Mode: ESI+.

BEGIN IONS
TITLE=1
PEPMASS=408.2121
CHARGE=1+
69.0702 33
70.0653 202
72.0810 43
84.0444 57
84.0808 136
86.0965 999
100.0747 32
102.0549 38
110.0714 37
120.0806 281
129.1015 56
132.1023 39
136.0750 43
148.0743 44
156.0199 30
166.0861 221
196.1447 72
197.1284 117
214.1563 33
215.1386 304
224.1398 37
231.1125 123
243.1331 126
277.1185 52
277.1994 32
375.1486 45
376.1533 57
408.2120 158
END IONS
[M+H]+ of C20H29N3O6; a weak lead is Glu-Ile-Phe, CCC(C)C(NC(=O)C(N)CCC(=O)O)C(=O)NC(Cc1ccccc1)C(=O)O or something close to it. Likely class: Polypeptides. (p = 0.52). Retention 2.9 min.
Chance of each structure for C20H29N3O6 [M+H]+: 0.10 Glu-Phe-Ile, CCC(C)C(NC(=O)C(Cc1ccccc1)NC(=O)C(N)CCC(=O)O)C(=O)O; 0.07 Glu-Ile-Phe, CCC(C)C(NC(=O)C(N)CCC(=O)O)C(=O)NC(Cc1ccccc1)C(=O)O; 0.83 none of these
Assigned peaks: 408.2120 C20H30N3O6+ precursor; 277.1185 C14H17N2O4+; 243.1331 C11H19N2O4+; 231.1125 C13H15N2O2+; 215.1386 C10H19N2O3+; 197.1284 C10H17N2O2+; 196.1447 C10H18N3O+; 166.0861 C9H12NO2+; 136.0750 C8H10NO+; 129.1015 C6H13N2O+; 120.0806 C8H10N+; 86.0965 C5H12N+; 84.0808 C5H10N+; 84.0444 C4H6NO+; 72.0810 C4H10N+; 70.0653 C4H8N+

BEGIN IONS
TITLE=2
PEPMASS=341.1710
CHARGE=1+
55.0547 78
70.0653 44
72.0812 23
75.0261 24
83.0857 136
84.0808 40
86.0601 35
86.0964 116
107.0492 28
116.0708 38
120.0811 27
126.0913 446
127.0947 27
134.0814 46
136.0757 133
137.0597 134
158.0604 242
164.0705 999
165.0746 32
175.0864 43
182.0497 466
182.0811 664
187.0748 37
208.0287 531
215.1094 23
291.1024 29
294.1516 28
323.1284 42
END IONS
Ion formula probably C16H25N2O6+. This spectrum alone may not be enough to confirm it. (p = 0.68). Retention 2.9 min.
Assigned peaks: 182.0811 C9H12NO3+; 175.0864 C10H11N2O+; 164.0705 C9H10NO2+; 158.0604 C10H8NO+; 137.0597 C8H9O2+; 136.0757 C8H10NO+; 134.0814 C5H12NO3+; 126.0913 C7H12NO+; 86.0964 C5H12N+; 83.0857 C6H11+; 70.0653 C4H8N+; 55.0547 C4H7+

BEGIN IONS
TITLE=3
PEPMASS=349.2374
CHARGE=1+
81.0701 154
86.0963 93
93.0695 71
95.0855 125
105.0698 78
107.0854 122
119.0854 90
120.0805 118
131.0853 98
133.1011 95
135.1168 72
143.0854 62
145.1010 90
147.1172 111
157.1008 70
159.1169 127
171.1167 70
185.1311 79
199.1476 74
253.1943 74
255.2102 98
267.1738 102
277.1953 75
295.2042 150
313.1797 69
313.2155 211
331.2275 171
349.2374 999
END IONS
Mass differences fit H2O to 331.2275, 2 H2O to 313.2155. Low-mass fragments fit 171.1167 C13H15+, 159.1169 C12H15+, 157.1008 C12H13+, 147.1172 C11H15+, 145.1010 C11H13+, 143.0854 C11H11+, 135.1168 C10H15+, 133.1011 C10H13+, 131.0853 C10H11+, 120.0805 C8H10N+, 119.0854 C9H11+, 107.0854 C8H11+, 105.0698 C8H9+, 95.0855 C7H11+, 93.0695 C7H9+, 86.0963 C5H12N+, 81.0701 C6H9+. Retention 2.9 min.

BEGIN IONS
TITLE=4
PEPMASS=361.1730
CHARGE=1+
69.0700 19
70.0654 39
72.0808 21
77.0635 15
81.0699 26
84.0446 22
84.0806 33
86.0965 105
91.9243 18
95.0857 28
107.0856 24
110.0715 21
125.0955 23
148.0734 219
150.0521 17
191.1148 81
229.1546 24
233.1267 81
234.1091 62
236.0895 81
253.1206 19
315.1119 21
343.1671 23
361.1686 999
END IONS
Low-mass fragments fit 107.0856 C8H11+, 95.0857 C7H11+, 86.0965 C5H12N+, 84.0806 C5H10N+, 84.0446 C4H6NO+, 81.0699 C6H9+, 72.0808 C4H10N+, 70.0654 C4H8N+, 69.0700 C5H9+. Retention 2.9 min.

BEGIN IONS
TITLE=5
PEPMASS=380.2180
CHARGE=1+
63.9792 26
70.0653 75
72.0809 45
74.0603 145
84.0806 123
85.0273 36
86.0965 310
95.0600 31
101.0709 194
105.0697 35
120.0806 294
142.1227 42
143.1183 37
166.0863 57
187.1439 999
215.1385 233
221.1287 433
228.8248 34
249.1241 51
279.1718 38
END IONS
C19H30N3O5+; most likely C19H29N3O5 as [M+H]+. No structure assigned. Likely class: Polypeptides. (p = 0.98). Retention 2.9 min.
Chance of each structure for C19H29N3O5 [M+H]+: 0.16 Thr-Phe-Ile, CCC(C)C(NC(=O)C(Cc1ccccc1)NC(=O)C(N)C(C)O)C(=O)O; 0.05 Thr-Phe-Leu, CC(C)CC(NC(=O)C(Cc1ccccc1)NC(=O)C(N)C(C)O)C(=O)O; 0.79 none of these
Assigned peaks: 249.1241 C13H17N2O3+; 221.1287 C12H17N2O2+; 215.1385 C10H19N2O3+; 187.1439 C9H19N2O2+; 166.0863 C9H12NO2+; 142.1227 C8H16NO+; 120.0806 C8H10N+; 101.0709 C4H9N2O+; 86.0965 C5H12N+; 84.0806 C5H10N+; 74.0603 C3H8NO+; 72.0809 C4H10N+; 70.0653 C4H8N+

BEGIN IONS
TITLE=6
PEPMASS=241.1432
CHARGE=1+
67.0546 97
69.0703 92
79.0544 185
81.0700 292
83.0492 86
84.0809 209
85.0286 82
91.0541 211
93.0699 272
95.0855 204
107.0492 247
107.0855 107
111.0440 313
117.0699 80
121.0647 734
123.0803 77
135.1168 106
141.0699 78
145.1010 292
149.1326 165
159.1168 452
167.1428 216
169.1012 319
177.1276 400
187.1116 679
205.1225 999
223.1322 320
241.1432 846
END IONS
Mass differences fit H2O to 223.1322, 2 H2O to 205.1225, 3 H2O to 187.1116, CH2O2 + H2O to 177.1276. Low-mass fragments fit 167.1428 C11H19O+, 149.1326 C11H17+, 135.1168 C10H15+, 123.0803 C8H11O+, 121.0647 C8H9O+, 111.0440 C6H7O2+, 107.0855 C8H11+, 107.0492 C7H7O+, 95.0855 C7H11+, 93.0699 C7H9+, 91.0541 C7H7+, 85.0286 C4H5O2+, 84.0809 C5H10N+, 83.0492 C5H7O+, 81.0700 C6H9+, 79.0544 C6H7+, 69.0703 C5H9+, 67.0546 C5H7+. Retention 2.9 min.

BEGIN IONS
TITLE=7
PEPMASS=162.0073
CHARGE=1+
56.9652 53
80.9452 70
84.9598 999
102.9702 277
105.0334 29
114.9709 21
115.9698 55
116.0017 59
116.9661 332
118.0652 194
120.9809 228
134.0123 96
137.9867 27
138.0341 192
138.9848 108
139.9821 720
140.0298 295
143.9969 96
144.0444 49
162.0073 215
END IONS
Likely inorganic or metal-containing ion. (p = 0.80). Retention 3.0 min.

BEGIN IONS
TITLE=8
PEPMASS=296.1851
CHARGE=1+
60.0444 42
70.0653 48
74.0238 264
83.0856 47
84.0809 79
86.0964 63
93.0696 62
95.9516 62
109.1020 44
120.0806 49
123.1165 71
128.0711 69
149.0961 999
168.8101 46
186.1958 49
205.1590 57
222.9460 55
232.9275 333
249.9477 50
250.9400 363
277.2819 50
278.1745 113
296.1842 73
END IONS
C16H26NO4+; most likely C16H25NO4 as [M+H]+. No structure assigned. (p = 0.84). Retention 3.0 min.
Assigned peaks: 296.1842 C16H26NO4+ precursor; 278.1745 C16H24NO3+; 205.1590 C14H21O+; 149.0961 C10H13O+; 128.0711 C6H10NO2+; 123.1165 C9H15+; 120.0806 C8H10N+; 109.1020 C8H13+; 93.0696 C7H9+; 86.0964 C5H12N+; 84.0809 C5H10N+; 83.0856 C6H11+; 74.0238 C2H4NO2+; 70.0653 C4H8N+; 60.0444 C2H6NO+

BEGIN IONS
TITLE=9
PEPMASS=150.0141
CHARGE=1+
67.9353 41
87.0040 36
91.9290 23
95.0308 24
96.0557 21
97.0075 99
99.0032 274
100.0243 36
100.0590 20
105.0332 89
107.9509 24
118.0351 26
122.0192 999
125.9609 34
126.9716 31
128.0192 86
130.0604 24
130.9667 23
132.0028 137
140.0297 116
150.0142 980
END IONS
Mass differences fit H2O to 132.0028, CO to 122.0192. Retention 3.0 min.

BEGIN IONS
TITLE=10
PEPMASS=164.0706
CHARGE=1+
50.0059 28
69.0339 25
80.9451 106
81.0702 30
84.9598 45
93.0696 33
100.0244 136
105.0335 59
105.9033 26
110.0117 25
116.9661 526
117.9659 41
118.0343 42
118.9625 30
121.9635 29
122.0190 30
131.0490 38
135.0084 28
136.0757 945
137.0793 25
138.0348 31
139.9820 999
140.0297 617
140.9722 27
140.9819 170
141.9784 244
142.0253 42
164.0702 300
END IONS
Ion formula probably C9H10NO2+. Another ion of the same compound would help confirm this. Much of the strong signal is not assigned to this ion. Retention 3.0 min.

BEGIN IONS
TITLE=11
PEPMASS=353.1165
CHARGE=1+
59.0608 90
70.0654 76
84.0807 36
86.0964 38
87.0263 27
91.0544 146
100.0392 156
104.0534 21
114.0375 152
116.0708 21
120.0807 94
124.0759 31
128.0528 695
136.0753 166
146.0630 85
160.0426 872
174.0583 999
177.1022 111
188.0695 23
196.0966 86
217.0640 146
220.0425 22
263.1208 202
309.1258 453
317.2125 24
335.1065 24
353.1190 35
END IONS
[M+H]+ of C16H20N2O5S; best candidate, uncertain: Benzylpenicilloic acid, CC1(C)SC(C(NC(=O)Cc2ccccc2)C(=O)O)NC1C(=O)O. Likely class: Carboxylic acids and derivatives. (p = 0.69). Retention 3.0 min.
Chance of each structure for C16H20N2O5S [M+H]+: 0.69 Benzylpenicilloic acid, CC1(C)SC(C(NC(=O)Cc2ccccc2)C(=O)O)NC1C(=O)O; 0.07 CC1(C)C(C(=O)O)N2C(=O)C(NC(=O)Cc3ccccc3)C2[SH]1O; 0.24 none of these
Assigned peaks: 353.1190 C16H21N2O5S+ precursor; 309.1258 C15H21N2O3S+; 263.1208 C14H19N2OS+; 217.0640 C8H13N2O3S+; 196.0966 C10H14NO3+; 177.1022 C10H13N2O+; 174.0583 C7H12NO2S+; 160.0426 C6H10NO2S+; 146.0630 C6H12NOS+; 136.0753 C8H10NO+; 128.0528 C6H10NS+; 120.0807 C8H10N+; 114.0375 C5H8NS+; 100.0392 C4H6NO2+; 91.0544 C7H7+; 70.0654 C4H8N+; 59.0608 C2H7N2+

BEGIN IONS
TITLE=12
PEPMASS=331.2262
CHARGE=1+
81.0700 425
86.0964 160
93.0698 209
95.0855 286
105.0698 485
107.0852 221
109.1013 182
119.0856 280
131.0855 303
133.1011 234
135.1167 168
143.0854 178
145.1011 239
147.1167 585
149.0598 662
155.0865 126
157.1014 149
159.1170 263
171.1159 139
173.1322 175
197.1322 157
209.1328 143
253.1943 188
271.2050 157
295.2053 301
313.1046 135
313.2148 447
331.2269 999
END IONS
Mass differences fit H2O to 313.2148, 2 H2O to 295.2053, C2H4O2 to 271.2050. Low-mass fragments fit 173.1322 C13H17+, 159.1170 C12H15+, 157.1014 C12H13+, 147.1167 C11H15+, 145.1011 C11H13+, 143.0854 C11H11+, 135.1167 C10H15+, 133.1011 C10H13+, 131.0855 C10H11+, 119.0856 C9H11+, 109.1013 C8H13+, 107.0852 C8H11+, 105.0698 C8H9+, 95.0855 C7H11+, 93.0698 C7H9+, 86.0964 C5H12N+, 81.0700 C6H9+. Retention 3.0 min.

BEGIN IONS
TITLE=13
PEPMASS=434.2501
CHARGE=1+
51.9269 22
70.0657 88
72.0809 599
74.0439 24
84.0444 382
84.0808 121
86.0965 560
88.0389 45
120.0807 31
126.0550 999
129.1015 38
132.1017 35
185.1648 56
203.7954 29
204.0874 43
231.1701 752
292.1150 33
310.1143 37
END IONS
C19H36N3O8+; most likely C19H35N3O8 as [M+H]+. No structure assigned. (p = 0.87). Retention 3.0 min.
Assigned peaks: 231.1701 C11H23N2O3+; 204.0874 C8H14NO5+; 185.1648 C10H21N2O+; 126.0550 C6H8NO2+; 88.0389 C3H6NO2+; 86.0965 C5H12N+; 84.0808 C5H10N+; 84.0444 C4H6NO+; 72.0809 C4H10N+; 70.0657 C4H8N+

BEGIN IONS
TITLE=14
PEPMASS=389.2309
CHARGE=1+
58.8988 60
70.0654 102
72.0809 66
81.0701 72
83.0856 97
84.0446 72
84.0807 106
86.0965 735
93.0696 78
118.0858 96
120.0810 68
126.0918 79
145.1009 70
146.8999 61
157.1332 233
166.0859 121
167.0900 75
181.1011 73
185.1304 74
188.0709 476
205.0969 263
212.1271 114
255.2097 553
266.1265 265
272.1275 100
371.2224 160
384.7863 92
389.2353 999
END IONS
Low-mass fragments fit 157.1332 C8H17N2O+, 145.1009 C11H13+, 126.0918 C7H12NO+, 120.0810 C8H10N+, 118.0858 C5H12NO2+, 93.0696 C7H9+, 86.0965 C5H12N+, 84.0807 C5H10N+, 84.0446 C4H6NO+, 83.0856 C6H11+, 81.0701 C6H9+, 72.0809 C4H10N+, 70.0654 C4H8N+. Retention 3.0 min.

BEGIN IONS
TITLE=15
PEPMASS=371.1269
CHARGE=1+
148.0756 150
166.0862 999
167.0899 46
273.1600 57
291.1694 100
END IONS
Ion formula probably C16H23N2O6S+. Another ion of the same compound would help confirm this. (p = 0.89). Retention 3.0 min.
Assigned peaks: 291.1694 C16H23N2O3+; 273.1600 C16H21N2O2+; 166.0862 C9H12NO2+; 148.0756 C9H10NO+

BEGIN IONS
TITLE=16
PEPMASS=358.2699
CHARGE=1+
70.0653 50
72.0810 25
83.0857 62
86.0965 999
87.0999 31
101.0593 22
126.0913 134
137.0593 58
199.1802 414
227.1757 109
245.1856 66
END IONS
C18H36N3O4+; most likely C18H35N3O4 as [M+H]+. No structure assigned. (p = 0.97). Retention 3.0 min.
Chance of each structure for C18H35N3O4 [M+H]+: 0.15 Leu-leu-leu, CC(C)CC(N)C(=O)NC(CC(C)C)C(=O)NC(CC(C)C)C(=O)O; 0.04 Ile-Ile-Ile, CCC(C)C(N)C(=O)NC(C(=O)NC(C(=O)O)C(C)CC)C(C)CC; 0.81 none of these
Assigned peaks: 245.1856 C12H25N2O3+; 227.1757 C12H23N2O2+; 199.1802 C11H23N2O+; 137.0593 C8H9O2+; 126.0913 C7H12NO+; 86.0965 C5H12N+; 83.0857 C6H11+; 70.0653 C4H8N+

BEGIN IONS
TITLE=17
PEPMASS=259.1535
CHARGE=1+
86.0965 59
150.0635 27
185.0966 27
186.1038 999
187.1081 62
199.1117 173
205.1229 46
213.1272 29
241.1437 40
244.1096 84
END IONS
C13H23O5+; most likely C13H22O5 as [M+H]+. No structure assigned. This scan alone may not settle the call. (p = 0.87). Retention 3.0 min.
Chance of each structure for C13H22O5 [M+H]+: 0.10 O=C(O)CCCCCCCCC(=O)CCC(=O)O (in silico); 0.03 7-oxotridecanedioic acid, O=C(O)CCCCCC(=O)CCCCCC(=O)O; 0.87 none of these
Assigned peaks: 241.1437 C13H21O4+; 205.1229 C13H17O2+; 186.1038 C13H14O+•

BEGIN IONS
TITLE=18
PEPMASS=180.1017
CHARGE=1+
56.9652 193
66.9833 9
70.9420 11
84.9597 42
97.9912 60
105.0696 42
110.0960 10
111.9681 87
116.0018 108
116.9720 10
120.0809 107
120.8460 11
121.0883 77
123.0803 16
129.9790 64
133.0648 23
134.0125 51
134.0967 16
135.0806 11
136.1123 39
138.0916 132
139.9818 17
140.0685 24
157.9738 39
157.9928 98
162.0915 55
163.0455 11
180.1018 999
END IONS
Composition C10H14NO2+; not identified further. Retention 3.1 min.

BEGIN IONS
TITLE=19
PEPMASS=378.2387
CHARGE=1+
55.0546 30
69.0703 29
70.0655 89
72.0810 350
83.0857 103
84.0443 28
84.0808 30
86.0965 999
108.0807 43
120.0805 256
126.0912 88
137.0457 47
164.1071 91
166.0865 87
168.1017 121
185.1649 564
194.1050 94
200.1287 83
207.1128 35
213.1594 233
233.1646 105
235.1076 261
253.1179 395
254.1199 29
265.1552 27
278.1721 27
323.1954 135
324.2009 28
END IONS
[M+H]+ of C20H31N3O4; a weak lead is Ile-Val-Phe, CCC(C)C(N)C(=O)NC(C(=O)NC(Cc1ccccc1)C(=O)O)C(C)C or something close to it. Likely class: Polypeptides. (p = 0.52). Retention 3.1 min.
Chance of each structure for C20H31N3O4 [M+H]+: 0.44 Ile-Val-Phe, CCC(C)C(N)C(=O)NC(C(=O)NC(Cc1ccccc1)C(=O)O)C(C)C; 0.04 Leu-Val-Phe, CC(C)CC(N)C(=O)NC(C(=O)NC(Cc1ccccc1)C(=O)O)C(C)C; 0.03 Val-Ile-Phe, CCC(C)C(NC(=O)C(N)C(C)C)C(=O)NC(Cc1ccccc1)C(=O)O; 0.49 none of these
Assigned peaks: 323.1954 C17H27N2O4+; 253.1179 C12H17N2O4+; 235.1076 C12H15N2O3+; 233.1646 C14H21N2O+; 213.1594 C11H21N2O2+; 200.1287 C10H18NO3+; 185.1649 C10H21N2O+; 168.1017 C9H14NO2+; 166.0865 C9H12NO2+; 164.1071 C10H14NO+; 126.0912 C7H12NO+; 120.0805 C8H10N+; 108.0807 C7H10N+; 86.0965 C5H12N+; 83.0857 C6H11+; 72.0810 C4H10N+; 70.0655 C4H8N+

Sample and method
Species: Rattus norvegicus
Acquired on: maXis
Preparation in this study: Fecal pellets (50 mg) extracted in 50% MeOH with bead homogenization, lyophilized and resuspended. Kinetex C18 UHPLC with a water/acetonitrile formic acid gradient, positive ESI, data-dependent MS/MS.
Material: feces
Method: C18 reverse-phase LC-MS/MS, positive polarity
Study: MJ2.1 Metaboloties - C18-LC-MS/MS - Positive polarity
